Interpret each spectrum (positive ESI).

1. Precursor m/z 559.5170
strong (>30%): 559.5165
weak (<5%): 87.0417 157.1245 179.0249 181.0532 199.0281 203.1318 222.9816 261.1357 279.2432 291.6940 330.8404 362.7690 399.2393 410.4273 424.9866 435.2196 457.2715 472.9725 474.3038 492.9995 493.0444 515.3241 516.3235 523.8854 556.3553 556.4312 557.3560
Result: Composition C34H68N2NaO2+; not identified further. Another ion of the same compound would help confirm this. Eluted at 623 s.

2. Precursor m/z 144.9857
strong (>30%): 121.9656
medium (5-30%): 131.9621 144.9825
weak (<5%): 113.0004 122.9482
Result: Likely inorganic or metal-containing ion. Confidence 0.80. Eluted at 628 s.

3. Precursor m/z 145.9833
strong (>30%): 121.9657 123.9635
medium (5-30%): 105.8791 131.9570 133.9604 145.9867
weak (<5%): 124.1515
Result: Likely inorganic or metal-containing ion. Confidence 0.80. Eluted at 627 s.

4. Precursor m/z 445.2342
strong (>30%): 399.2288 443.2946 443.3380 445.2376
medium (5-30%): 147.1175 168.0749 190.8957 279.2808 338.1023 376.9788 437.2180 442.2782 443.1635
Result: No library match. Formula: undetermined. Neutral losses: CH2O2 to 399.2288. Low-mass fragments fit 147.1175 C11H15+. Eluted at 611 s.

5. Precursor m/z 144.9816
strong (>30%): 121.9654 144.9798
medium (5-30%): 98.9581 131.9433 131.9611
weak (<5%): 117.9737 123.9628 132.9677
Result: Likely inorganic or metal-containing ion. Confidence 0.80. Eluted at 626 s.

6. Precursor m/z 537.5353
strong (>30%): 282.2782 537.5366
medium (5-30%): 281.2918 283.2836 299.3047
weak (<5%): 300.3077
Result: Likely formula C34H68N2O2 ([M+H]+, ion C34H69N2O2+). A better scan would help confirm this. Confidence 0.93. Eluted at 625 s.
Peaks:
282.2782 C18H36NO+
299.3047 C18H39N2O+
537.5366 C34H69N2O2+ precursor
Structure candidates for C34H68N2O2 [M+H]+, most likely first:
0.45 N-[2-(hexadecanoylamino)ethyl]hexadecanamide, CCCCCCCCCCCCCCCC(=O)NCCNC(=O)CCCCCCCCCCCCCCC
0.55 not listed

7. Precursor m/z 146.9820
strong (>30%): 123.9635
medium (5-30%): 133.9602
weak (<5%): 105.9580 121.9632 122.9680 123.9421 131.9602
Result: Likely inorganic or metal-containing ion. Confidence 0.80. Eluted at 630 s.

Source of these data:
Species: Homo sapiens
Mass spectrometer: maXis
Study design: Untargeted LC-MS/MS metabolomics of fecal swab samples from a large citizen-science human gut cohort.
Material: feces
Clinical group: healthy
Extract: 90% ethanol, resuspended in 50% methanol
Title: AmericanGut3K dataset
Keywords: Fecal
Repository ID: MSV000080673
